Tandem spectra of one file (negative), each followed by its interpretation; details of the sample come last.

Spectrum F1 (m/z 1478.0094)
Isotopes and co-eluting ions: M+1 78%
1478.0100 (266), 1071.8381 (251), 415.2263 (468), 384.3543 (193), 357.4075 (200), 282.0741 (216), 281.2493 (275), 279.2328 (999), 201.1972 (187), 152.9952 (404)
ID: Ion formula probably C83H145O17P2-. What was isolated is the M+2 isotope of that ion. Retention 17.3 min. CE 25.

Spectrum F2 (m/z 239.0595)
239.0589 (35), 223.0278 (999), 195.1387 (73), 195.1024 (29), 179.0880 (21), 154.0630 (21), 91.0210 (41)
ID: Tentative formulas, best first: C8H15O6S- 0.67; C11H12ClN2O2- 0.19. The first would be C8H16O6S as [M-H]-. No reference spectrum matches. Retention 10.5 min. CE 25.

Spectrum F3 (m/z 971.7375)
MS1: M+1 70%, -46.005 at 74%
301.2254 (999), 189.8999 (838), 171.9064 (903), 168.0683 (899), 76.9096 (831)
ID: Ion formula probably C62H99O8-. Another ion of the same compound would help confirm this. Much of the strong signal is not assigned to this ion. Retention 15.8 min. CE 25.

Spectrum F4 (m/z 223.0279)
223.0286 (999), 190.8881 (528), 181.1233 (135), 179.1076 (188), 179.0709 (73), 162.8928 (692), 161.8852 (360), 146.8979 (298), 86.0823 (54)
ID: Reads as inorganic or metal-containing ion. The spectrum may be mixed. Retention 16.6 min. CE 25.

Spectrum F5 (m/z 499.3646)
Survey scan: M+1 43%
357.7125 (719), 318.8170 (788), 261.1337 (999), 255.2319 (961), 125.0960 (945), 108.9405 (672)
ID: Ion formula probably C28H51O7-. Retention 17.1 min. CE 25.

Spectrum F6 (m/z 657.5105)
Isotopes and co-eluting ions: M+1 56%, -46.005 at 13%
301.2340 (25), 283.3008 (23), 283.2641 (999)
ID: Ion formula probably C41H69O6-. Retention 10.8 min. CE 25.
Peak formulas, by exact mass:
- 283.2641 = C18H35O2-

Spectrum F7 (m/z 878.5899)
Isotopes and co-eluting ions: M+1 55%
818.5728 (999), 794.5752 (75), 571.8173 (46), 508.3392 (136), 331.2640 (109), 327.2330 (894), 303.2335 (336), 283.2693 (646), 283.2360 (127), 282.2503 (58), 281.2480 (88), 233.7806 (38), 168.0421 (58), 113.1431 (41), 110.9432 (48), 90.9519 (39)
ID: Composition C49H85NO10P-; not identified further. Retention 11.0 min. CE 25.

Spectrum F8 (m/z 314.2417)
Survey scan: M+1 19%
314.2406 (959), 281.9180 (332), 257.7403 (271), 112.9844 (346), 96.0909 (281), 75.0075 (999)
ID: Ion formula probably C18H33O4-. What was isolated is the M+1 isotope of that ion. Retention 17.5 min. CE 25.

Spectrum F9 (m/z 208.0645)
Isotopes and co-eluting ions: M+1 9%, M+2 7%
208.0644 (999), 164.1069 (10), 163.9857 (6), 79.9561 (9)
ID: Ion formula probably C7H14NO4S-. Retention 13.0 min. CE 25.

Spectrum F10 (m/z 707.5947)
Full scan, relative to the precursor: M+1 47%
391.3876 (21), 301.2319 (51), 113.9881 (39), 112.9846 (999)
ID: Tentative formulas, best first: C43H83N2OS2- 0.11. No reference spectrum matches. Retention 12.3 min. CE 25.

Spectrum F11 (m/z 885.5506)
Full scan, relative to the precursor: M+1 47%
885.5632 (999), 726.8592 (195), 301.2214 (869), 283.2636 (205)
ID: Ion formula probably C47H82O13P-. Retention 16.6 min. CE 25.

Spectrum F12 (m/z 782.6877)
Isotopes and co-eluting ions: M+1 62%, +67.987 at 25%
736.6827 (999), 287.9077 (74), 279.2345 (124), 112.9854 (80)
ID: Ion formula probably C47H92NO7-. Retention 14.3 min. CE 25.
Peak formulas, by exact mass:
- 736.6827 = C46H90NO5- (CH2O2 lost)

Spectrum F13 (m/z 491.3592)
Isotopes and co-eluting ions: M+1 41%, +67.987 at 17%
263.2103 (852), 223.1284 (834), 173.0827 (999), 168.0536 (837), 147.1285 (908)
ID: Ion formula probably C26H51O8-. Much of the strong signal is not assigned to this ion. Retention 14.3 min. CE 25.

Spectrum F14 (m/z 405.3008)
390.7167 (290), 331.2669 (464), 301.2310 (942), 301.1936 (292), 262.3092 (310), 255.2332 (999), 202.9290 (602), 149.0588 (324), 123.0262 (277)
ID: Composition C25H41O4-; not identified further. This scan alone may not settle the call. Much of the strong signal is not assigned to this ion. The spectrum may be mixed. Retention 17.4 min. CE 25.

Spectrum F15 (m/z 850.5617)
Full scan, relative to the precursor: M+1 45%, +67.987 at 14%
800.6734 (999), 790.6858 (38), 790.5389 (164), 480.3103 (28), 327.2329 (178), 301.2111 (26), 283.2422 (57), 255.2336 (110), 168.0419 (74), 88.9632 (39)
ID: Composition C47H81NO10P-; not identified further. Much of the strong signal is not assigned to this ion. Retention 13.0 min. CE 25.

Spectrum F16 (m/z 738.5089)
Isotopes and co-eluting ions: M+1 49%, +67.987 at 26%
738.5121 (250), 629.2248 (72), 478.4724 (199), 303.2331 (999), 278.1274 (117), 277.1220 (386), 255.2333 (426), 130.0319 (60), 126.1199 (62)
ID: Probably PE 36:4, C41H74NO8P, as [M-H]-. Retention 12.7 min. CE 25.
Peak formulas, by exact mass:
- 738.5121 = C41H73NO8P- (precursor)
- 303.2331 = C20H31O2-
- 255.2333 = C16H31O2-

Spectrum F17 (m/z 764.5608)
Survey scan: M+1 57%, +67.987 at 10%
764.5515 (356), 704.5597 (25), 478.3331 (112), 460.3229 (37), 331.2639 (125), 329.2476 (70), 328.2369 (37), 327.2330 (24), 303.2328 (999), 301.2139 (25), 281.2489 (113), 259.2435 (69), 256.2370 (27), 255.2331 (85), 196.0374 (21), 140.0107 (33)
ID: C44H79NO7P-; most likely C44H80NO7P as [M-H]-. No structure assigned. Class: Glycerophospholipids. Retention 11.1 min. CE 25.
Peak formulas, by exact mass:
- 764.5515 = C44H79NO7P- (precursor)
- 331.2639 = C22H35O2-
- 329.2476 = C22H33O2-
- 303.2328 = C20H31O2-
- 281.2489 = C18H33O2-
- 259.2435 = C19H31-
- 255.2331 = C16H31O2-

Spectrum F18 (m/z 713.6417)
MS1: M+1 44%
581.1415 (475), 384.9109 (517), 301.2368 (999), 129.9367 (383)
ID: Ion formula probably C42H85N2O6-. Much of the strong signal is not assigned to this ion. Retention 14.7 min. CE 25.

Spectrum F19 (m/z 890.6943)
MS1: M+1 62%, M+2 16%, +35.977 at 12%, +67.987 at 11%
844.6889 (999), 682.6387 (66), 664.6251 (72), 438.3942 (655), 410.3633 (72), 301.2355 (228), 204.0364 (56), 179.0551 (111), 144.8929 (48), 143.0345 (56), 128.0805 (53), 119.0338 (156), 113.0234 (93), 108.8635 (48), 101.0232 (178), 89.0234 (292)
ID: Ion formula probably C49H96NO12-. Another ion of the same compound would help confirm this. Retention 12.7 min. CE 25.
Peak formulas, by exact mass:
- 844.6889 = C48H94NO10- (CH2O2 lost)
- 664.6251 = C42H82NO4-
- 438.3942 = C27H52NO3-
- 410.3633 = C25H48NO3-
- 204.0364 = C3H10NO9-
- 179.0551 = C6H11O6-
- 143.0345 = C6H7O4-
- 113.0234 = C5H5O3-
- 89.0234 = C3H5O3-

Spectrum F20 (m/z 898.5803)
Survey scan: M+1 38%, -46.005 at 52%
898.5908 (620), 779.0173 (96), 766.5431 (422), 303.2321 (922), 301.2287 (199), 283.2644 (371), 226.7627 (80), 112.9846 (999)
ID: Composition C48H85NO12P-; not identified further. This scan alone may not settle the call. Retention 10.5 min. CE 25.

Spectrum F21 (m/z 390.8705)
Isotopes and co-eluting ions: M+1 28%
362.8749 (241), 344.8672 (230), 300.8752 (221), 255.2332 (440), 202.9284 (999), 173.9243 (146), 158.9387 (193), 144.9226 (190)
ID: Reads as inorganic or metal-containing ion. Retention 10.6 min. CE 25.

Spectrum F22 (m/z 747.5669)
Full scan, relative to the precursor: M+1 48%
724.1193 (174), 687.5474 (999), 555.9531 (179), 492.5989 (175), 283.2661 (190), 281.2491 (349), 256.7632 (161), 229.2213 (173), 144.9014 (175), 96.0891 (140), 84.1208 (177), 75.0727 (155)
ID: Ion formula probably C40H80N2O8P-. Retention 17.1 min. CE 25.

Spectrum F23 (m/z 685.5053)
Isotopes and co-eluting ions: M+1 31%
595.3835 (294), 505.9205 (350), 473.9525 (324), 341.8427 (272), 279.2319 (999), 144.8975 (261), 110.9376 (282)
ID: Ion formula probably C42H69O7-. Retention 10.5 min. CE 25.

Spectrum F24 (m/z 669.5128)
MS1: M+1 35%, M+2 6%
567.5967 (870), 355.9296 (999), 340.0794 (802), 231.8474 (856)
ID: Reads as inorganic or metal-containing ion. Retention 11.4 min. CE 25.

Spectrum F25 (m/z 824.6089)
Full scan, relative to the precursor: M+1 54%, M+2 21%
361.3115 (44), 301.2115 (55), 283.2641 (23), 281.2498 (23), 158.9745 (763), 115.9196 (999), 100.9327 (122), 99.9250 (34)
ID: Ion formula probably C47H85NO8P-. What was isolated is the M+2 isotope of that ion. Retention 12.7 min. CE 25.

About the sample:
Acquired on: Thermo Q Exactive Plus Orbitrap
Method: negative mode, reversed phase C18
Run type: pooled QC
This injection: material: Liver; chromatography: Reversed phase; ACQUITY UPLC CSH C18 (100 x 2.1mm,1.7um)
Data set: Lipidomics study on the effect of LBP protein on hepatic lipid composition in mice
